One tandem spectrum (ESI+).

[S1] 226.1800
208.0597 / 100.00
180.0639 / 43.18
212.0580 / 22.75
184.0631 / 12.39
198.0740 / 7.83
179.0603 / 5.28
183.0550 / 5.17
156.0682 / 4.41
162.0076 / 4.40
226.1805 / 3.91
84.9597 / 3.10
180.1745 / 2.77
Best ion formula, uncertain: C13H24NO2+. This scan alone may not settle the call. RT 3.4 min.

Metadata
Organism: Homo sapiens
Instrument: Q Exactive
Material: tooth powder
Clinical group: no disease reported
Method: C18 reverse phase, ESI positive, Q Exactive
Extract: methanol-water (1:1)
Data set: phase2 1000 teeth
Keywords: Teeth, Stains
